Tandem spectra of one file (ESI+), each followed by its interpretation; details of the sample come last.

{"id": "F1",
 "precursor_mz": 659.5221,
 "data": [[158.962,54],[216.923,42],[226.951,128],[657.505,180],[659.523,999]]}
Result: Best ion formula, uncertain: C39H72NaO6+. This scan alone may not settle the call. It comes off at 11.2 min.

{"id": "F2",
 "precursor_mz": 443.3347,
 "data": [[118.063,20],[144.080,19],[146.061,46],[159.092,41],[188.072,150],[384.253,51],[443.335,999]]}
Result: Best ion formula, uncertain: C23H48NaO6+. This ion alone may not settle the call. It comes off at 8.1 min.

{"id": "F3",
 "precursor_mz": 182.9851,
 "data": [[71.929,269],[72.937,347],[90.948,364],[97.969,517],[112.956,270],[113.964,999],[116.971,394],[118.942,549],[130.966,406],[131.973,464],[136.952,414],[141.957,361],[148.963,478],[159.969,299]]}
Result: Likely inorganic or metal-containing ion. It comes off at 13.3 min.

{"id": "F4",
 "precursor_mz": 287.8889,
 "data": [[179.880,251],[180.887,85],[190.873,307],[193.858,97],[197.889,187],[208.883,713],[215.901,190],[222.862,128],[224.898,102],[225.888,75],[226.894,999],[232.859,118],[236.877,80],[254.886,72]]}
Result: Likely inorganic or metal-containing ion. It comes off at 13.3 min.

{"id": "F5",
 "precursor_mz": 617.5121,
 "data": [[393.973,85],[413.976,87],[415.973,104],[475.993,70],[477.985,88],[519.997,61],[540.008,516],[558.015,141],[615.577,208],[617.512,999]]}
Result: Likely inorganic or metal-containing ion. This scan alone may not settle the call. It comes off at 12.4 min.

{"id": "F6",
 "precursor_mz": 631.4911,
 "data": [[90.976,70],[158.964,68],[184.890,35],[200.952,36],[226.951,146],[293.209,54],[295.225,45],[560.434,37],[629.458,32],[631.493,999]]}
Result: Ion formula C37H68NaO6+; adduct and structure open. This scan alone may not settle the call. It comes off at 10.9 min.

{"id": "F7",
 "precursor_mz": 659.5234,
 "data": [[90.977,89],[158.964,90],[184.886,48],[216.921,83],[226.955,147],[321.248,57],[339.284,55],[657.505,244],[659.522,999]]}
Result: Best ion formula, uncertain: C39H72NaO6+. This scan alone may not settle the call. It comes off at 11.2 min.

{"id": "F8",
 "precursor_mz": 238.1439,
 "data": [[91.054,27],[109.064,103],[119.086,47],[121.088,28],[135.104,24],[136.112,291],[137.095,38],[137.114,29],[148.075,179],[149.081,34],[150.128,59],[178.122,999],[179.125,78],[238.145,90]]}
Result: Ion C13H20NO3+, likely [M+H]+ of C13H19NO3; structure open. It comes off at 5.4 min.
Peaks: 109.064: C7H9O+ | 119.086: C9H11+ | 136.112: C9H14N+ | 148.075: C9H10NO+ (C4H10O2 lost) | 150.128: C10H16N+ (C3H4O3 lost) | 178.122: C11H16NO+ (C2H4O2 lost) | 238.145: C13H20NO3+ (precursor)

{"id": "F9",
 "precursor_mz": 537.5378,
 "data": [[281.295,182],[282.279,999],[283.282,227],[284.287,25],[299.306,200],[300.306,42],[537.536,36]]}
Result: Tentatively N-[2-(hexadecanoylamino)ethyl]hexadecanamide, CCCCCCCCCCCCCCCC(=O)NCCNC(=O)CCCCCCCCCCCCCCC or a related isomer (C34H68N2O2, [M+H]+). Class: Fatty Acyls. It comes off at 11.9 min.
Peaks: 281.295: C18H37N2+ | 282.279: C18H36NO+ | 299.306: C18H39N2O+ | 537.536: C34H69N2O2+ (precursor)
Candidates for C34H68N2O2 [M+H]+, with the chance of each: N-[2-(hexadecanoylamino)ethyl]hexadecanamide, CCCCCCCCCCCCCCCC(=O)NCCNC(=O)CCCCCCCCCCCCCCC, p=0.68 | none of these, p=0.32

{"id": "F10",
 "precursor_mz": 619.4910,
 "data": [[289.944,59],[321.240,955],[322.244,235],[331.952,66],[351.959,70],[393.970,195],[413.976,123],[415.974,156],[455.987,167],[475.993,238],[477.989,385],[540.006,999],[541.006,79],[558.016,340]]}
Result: Ion formula C36H68NaO6+; adduct and structure open. Some main peaks are unassigned, so the spectrum may be mixed. It comes off at 7.9 min.

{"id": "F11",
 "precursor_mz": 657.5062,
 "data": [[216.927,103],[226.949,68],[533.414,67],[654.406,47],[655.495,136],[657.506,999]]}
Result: Best ion formula, uncertain: C39H70NaO6+. It comes off at 10.9 min.

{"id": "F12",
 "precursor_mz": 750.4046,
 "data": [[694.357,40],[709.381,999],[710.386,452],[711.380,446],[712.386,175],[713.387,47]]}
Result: Formula candidates: C37H61NNaO13+ 0.11. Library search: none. It comes off at 12.9 min.

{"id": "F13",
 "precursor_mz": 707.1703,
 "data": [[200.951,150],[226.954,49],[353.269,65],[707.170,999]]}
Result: Likely siloxane background ion. This scan alone may not settle the call. It comes off at 10.0 min.

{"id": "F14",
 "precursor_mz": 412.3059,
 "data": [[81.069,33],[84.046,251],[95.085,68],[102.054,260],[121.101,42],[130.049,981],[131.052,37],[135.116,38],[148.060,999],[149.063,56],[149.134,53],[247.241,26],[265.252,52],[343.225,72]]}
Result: A weak lead: FA 18:1 amide of glutamic acid, C23H41NO5, [M+H]+. It comes off at 7.8 min.
Peaks: 95.085: C7H11+ | 102.054: C4H8NO2+ | 121.101: C9H13+ | 130.049: C5H8NO3+ | 148.060: C5H10NO4+ | 265.252: C18H33O+

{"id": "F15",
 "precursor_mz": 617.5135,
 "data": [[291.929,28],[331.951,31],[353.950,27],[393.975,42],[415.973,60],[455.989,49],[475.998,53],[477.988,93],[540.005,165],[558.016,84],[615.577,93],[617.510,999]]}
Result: Likely inorganic or metal-containing ion. This scan alone may not settle the call. It comes off at 12.4 min.

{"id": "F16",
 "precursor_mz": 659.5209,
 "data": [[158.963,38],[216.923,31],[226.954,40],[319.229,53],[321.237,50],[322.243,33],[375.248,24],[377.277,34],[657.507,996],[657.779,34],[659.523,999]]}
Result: Ion formula C39H72NaO6+; adduct and structure open. This scan alone may not settle the call. It comes off at 10.9 min.

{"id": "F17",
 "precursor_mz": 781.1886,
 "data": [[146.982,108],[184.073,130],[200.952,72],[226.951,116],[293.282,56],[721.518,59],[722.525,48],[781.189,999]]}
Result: Likely siloxane background ion. This scan alone may not settle the call. It comes off at 10.5 min.

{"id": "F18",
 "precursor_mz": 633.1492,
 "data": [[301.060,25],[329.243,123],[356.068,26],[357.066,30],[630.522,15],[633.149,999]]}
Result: Likely siloxane background ion. This scan alone may not settle the call. It comes off at 9.5 min.

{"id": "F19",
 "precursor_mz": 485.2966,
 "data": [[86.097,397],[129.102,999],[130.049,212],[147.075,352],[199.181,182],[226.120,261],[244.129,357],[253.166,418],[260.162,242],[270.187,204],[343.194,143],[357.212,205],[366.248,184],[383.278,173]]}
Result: By mass alone: 147.075 C5H11N2O3+, 86.097 C5H12N+. Possible markers: 86.097 (leucine or isoleucine immonium). Formula: undetermined. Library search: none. It comes off at 4.4 min.

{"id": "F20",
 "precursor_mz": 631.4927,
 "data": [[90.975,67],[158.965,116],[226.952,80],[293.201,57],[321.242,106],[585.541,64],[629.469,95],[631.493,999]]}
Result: Ion formula C37H68NaO6+; adduct and structure open. This scan alone may not settle the call. It comes off at 10.8 min.

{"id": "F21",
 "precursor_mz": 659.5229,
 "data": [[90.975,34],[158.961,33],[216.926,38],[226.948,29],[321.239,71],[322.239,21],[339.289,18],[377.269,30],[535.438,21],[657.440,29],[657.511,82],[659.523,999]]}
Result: Ion formula C39H72NaO6+; adduct and structure open. This scan alone may not settle the call. It comes off at 11.2 min.

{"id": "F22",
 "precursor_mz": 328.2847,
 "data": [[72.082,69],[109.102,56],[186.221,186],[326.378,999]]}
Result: Ion C19H38NO3+, likely [M+H]+ of C19H37NO3; structure open. Some main peaks are unassigned, so the spectrum may be mixed. It comes off at 8.0 min.

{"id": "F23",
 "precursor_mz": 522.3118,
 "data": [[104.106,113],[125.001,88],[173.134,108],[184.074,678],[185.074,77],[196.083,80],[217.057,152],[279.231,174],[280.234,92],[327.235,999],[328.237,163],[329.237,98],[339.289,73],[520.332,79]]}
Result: By mass alone: 104.106 C5H14NO+. Formula: undetermined. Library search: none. It comes off at 6.9 min.

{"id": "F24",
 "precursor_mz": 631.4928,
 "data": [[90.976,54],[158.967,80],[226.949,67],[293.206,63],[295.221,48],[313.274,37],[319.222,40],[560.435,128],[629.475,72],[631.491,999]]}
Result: Best ion formula, uncertain: C37H68NaO6+. This scan alone may not settle the call. It comes off at 10.9 min.

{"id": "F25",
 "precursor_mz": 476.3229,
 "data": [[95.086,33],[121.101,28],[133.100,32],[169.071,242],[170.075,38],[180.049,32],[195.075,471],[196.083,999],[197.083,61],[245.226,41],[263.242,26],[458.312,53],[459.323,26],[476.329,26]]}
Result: Formula: undetermined. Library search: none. It comes off at 6.7 min.

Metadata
Source given for the study: food metagenome
Instrument: maXis
Extract: ethanol
Material: food and beverage
Method: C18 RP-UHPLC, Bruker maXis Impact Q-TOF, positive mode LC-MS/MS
Title: Global Foodomics dataset 3500
Keywords: food
